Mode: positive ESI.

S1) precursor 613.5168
ions = {95.0892: 1, 133.0997: 1, 327.2886: (11, "C20H39O3+"), 327.3108: 2, 335.1285: 1, 339.2878: (2, "C21H39O3+"), 341.3258: 1, 613.5155: (100, "precursor")}
Interpretation: Tentative composition C40H69O4+. Observed at 5.7 min.

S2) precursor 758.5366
ions = {125.0013: 1, 184.0719: (12, "C9H12O4+•"), 360.3223: 1, 421.3076: 1, 599.4648: 1, 599.4994: 3, 617.5086: 1, 617.5255: (2, "C36H74O5P+"), 700.4666: 1, 700.4796: 1, 740.5233: (25, "C41H75NO8P+ loss of H2O"), 741.4141: 1, 758.5292: (100, "precursor")}
Interpretation: Tentative composition C41H77NO9P+. Observed at 4.5 min.

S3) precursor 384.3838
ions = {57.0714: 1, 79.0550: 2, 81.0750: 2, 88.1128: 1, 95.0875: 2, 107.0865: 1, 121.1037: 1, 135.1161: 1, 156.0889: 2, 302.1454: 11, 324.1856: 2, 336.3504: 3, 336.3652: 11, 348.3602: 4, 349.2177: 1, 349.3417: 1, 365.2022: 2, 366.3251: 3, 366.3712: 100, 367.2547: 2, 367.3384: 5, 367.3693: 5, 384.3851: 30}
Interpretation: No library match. Candidate ion formulas, none certain: C24H50NO2+ (34% of fragment height). Top candidate: [M+H]+ of C24H49NO2. Assuming C24H50NO2+: peaks explained: 366.3712 C24H48NO+, 348.3602 C24H46N+. Observed at 4.6 min.

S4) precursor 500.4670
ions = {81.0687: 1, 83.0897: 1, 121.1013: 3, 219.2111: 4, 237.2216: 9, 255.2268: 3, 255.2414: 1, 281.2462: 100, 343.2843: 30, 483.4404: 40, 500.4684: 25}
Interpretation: Tentative composition C30H62NO4+. Much of the strong signal is not assigned to this ion. Observed at 6.9 min.

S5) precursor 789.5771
ions = {86.0979: 5, 124.9999: (10, "C2H6O4P+"), 184.0729: (100, "C5H15NO4P+"), 184.8563: 6, 184.9620: 6, 185.0750: 39, 505.3474: 2, 524.3693: 4, 525.3735: 6, 606.5510: 4, 787.0991: 27}
Interpretation: Tentative composition C42H82N2O9P+. This scan alone may not settle the call. Observed at 7.2 min.

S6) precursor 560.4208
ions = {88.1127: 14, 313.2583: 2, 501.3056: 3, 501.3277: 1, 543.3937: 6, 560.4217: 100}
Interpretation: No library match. Formula: undetermined. Losses from the precursor: NH3 to 543.3937. Low-mass fragments fit 88.1127 C5H14N+. Observed at 4.6 min.

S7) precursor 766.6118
ions = {184.0728: 9, 185.0762: 4, 186.0784: 5, 187.0816: 1, 339.2907: (1, "C21H39O3+"), 603.5311: 1, 625.5191: 13, 723.4918: 1, 764.1787: 1, 766.6123: (100, "precursor")}
Interpretation: Tentative composition C43H86NNaO6P+. Another ion of the same compound would help confirm this. Observed at 7.2 min.

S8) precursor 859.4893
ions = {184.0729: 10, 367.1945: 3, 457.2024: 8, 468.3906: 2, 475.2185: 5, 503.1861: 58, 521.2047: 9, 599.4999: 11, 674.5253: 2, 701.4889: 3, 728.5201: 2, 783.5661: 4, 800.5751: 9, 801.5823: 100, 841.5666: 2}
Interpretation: Tentative composition C46H77KO10P+. Another ion of the same compound would help confirm this. Observed at 5.2 min.

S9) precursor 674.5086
ions = {124.9991: 1, 184.0720: (27, "C9H12O4+•"), 672.3775: 1, 674.5085: (100, "precursor")}
Interpretation: Tentative composition C37H73NO7P+. Likely class: Glycerophospholipids. Observed at 5.1 min.

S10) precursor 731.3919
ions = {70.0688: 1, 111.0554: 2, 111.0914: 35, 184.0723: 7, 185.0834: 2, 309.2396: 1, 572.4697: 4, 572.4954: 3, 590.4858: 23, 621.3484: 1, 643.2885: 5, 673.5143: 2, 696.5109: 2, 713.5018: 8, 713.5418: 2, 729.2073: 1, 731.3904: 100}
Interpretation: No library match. Formula: undetermined. Low-mass fragments fit 111.0914 C6H11N2+, 111.0554 C5H7N2O+. Observed at 4.7 min.

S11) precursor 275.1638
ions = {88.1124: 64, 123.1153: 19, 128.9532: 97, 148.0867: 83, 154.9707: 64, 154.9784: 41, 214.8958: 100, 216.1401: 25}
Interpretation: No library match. Formula: undetermined. Low-mass fragments fit 88.1124 C5H14N+. Observed at 4.6 min.

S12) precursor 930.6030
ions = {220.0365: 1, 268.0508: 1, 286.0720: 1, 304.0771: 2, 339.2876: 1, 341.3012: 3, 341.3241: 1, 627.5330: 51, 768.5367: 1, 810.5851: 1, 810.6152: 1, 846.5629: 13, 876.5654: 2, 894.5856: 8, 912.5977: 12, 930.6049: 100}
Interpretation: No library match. Formula: undetermined. Losses from the precursor: H2O to 912.5977, 2 H2O to 894.5856. Observed at 6.5 min.

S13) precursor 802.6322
ions = {184.0727: (20, "C5H15NO4P+"), 219.1743: 1, 340.2925: 1, 602.5198: 1, 603.5307: 3, 617.5457: 2, 619.4753: 1, 744.5537: (100, "C41H79NO8P+ loss of C4H10"), 766.5460: 1, 784.5775: 2, 785.5302: 1}
Interpretation: Ion C45H89NO8P+, likely [M+H]+ of C45H88NO8P; structure open. Likely class: Glycerophospholipids. Observed at 6.0 min.

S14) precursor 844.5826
ions = {184.0719: (10, "C9H12O4+•"), 417.3347: 1, 616.5359: 1, 659.5954: (14, "C43H79O4+"), 703.5634: 18, 784.5609: 1, 784.5870: 1, 786.5950: (100, "C48H83O6P+•")}
Interpretation: Tentative composition C49H83NO8P+. Observed at 7.1 min.

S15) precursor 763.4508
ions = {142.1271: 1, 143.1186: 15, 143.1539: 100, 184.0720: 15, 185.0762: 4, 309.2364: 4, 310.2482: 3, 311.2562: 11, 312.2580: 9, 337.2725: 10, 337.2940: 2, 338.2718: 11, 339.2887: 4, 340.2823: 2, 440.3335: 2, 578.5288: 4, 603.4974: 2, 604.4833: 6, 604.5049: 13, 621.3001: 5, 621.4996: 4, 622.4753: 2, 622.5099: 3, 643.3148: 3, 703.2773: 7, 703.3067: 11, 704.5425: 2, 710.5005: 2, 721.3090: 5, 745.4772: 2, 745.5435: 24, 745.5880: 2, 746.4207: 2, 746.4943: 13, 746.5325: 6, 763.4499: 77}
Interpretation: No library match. Formula: undetermined. Low-mass fragments fit 143.1539 C8H19N2+, 143.1186 C7H15N2O+. Observed at 4.7 min.

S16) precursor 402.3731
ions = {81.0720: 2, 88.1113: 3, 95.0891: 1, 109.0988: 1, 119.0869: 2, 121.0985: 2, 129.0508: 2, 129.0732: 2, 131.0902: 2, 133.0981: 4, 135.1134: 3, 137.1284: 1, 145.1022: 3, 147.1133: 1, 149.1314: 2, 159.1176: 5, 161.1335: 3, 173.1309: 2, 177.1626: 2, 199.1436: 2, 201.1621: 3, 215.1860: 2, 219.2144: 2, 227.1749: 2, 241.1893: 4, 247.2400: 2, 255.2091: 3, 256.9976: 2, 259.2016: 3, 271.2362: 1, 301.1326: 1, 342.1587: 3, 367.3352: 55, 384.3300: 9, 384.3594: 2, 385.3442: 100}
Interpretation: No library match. Candidate ion formulas, none certain: C27H48NO+ (46% of fragment height). Top candidate: [M+H]+ of C27H47NO. Assuming C27H48NO+: peaks explained: 385.3442 C27H45O+, 367.3352 C27H43+, 159.1176 C12H15+. Losses from the precursor: H2O + NH3 to 367.3352. Observed at 4.4 min.

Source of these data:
Sample origin: Homo sapiens
Method: positive mode QTOF
Strain: HuH-7_Lok
Genotype: LOC antisense knockdown
Medium: delipidated serum DMEM
Dose: 200 uM
Treatment: BSA-oleic acid
Time: 24 hours
Material: cells
Data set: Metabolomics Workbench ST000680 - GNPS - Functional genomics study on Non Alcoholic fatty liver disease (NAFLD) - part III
